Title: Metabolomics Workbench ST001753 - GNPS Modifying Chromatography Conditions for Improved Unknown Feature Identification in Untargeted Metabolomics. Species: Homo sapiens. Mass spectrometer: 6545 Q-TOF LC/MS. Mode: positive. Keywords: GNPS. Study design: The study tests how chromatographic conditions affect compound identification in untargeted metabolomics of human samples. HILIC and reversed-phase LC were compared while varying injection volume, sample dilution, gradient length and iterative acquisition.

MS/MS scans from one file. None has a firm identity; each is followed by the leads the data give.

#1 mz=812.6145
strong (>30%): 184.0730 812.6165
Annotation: C46H87NO8P+; most likely C46H86NO8P as [M+H]+. No structure assigned. Class: Glycerophospholipids.
Fragment ions: 812.6165 C46H87NO8P+ (precursor) | 184.0730 C5H15NO4P+

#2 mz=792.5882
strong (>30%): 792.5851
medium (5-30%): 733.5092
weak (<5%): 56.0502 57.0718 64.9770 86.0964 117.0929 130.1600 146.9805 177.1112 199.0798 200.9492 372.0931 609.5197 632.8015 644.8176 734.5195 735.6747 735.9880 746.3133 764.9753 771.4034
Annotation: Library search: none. No formula scored well. Small ions: 86.0964 C5H12N+, 56.0502 C3H6N+. Commonly read as 86.0964 (leucine or isoleucine immonium), though other structures fit.

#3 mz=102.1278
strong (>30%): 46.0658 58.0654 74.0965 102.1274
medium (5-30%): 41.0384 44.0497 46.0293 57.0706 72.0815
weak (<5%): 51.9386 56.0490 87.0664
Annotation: [M+H]+ of C6H15N, probably Triethylamine, CCN(CC)CC. Class: Organonitrogen compounds.
Possible structures for C6H15N [M+H]+ (probability): Triethylamine, CCN(CC)CC: 0.80 | not listed: 0.20
Fragment ions: 102.1274 C6H16N+ (precursor) | 74.0965 C4H12N+ | 72.0815 C4H10N+ | 58.0654 C3H8N+ | 57.0706 C4H9+ | 46.0658 C2H8N+ | 44.0497 C2H6N+ | 41.0384 C3H5+

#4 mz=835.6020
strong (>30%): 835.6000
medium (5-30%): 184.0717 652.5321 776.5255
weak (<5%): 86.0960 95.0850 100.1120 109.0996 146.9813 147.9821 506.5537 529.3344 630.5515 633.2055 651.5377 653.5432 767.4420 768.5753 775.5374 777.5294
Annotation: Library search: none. No formula scored well. Mass differences fit C3H9N to 776.5255. Small ions: 95.0850 C7H11+, 86.0960 C5H12N+.

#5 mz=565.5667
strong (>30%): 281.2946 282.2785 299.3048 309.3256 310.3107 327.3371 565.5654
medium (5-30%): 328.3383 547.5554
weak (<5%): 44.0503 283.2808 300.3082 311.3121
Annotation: Likely N-[2-(hexadecanoylamino)ethyl]octadecanamide, CCCCCCCCCCCCCCCCCC(=O)NCCNC(=O)CCCCCCCCCCCCCCC or a close isomer (C36H72N2O2, [M+H]+).
Possible structures for C36H72N2O2 [M+H]+ (probability): N-[2-(hexadecanoylamino)ethyl]octadecanamide, CCCCCCCCCCCCCCCCCC(=O)NCCNC(=O)CCCCCCCCCCCCCCC: 0.72 | not listed: 0.28
Fragment ions: 565.5654 C36H73N2O2+ (precursor) | 547.5554 C36H71N2O+ | 327.3371 C20H43N2O+ | 310.3107 C20H40NO+ | 309.3256 C20H41N2+ | 299.3048 C18H39N2O+ | 282.2785 C18H36NO+ | 281.2946 C18H37N2+ | 44.0503 C2H6N+

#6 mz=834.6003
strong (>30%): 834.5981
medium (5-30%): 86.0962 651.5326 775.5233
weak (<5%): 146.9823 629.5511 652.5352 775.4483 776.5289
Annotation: Tentative composition C46H86NNaO8P+. Class: Glycerophospholipids.
Fragment ions: 834.5981 C46H86NNaO8P+ (precursor) | 775.5233 C43H77NaO8P+ | 629.5511 C41H73O4+ | 146.9823 C2H5NaO4P+ | 86.0962 C5H12N+

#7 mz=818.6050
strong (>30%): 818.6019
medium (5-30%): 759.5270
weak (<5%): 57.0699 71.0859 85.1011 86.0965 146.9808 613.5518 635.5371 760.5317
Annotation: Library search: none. No formula scored well. Mass differences fit C3H9N to 759.5270. Small ions: 86.0965 C5H12N+, 71.0859 C5H11+, 57.0699 C4H9+.

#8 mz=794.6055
strong (>30%): 794.6010
medium (5-30%): 735.5292
weak (<5%): 56.0512 57.0707 71.0859 85.1012 86.0953 95.0835 100.1110 132.1369 146.9812 177.1595 184.0702 372.1006 589.5546 611.5379 736.5342 780.5453
Annotation: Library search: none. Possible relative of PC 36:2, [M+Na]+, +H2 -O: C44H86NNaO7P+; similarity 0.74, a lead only. No formula scored well. Mass differences fit C3H9N to 735.5292. Small ions: 86.0953 C5H12N+, 85.1012 C6H13+, 71.0859 C5H11+, 57.0707 C4H9+.
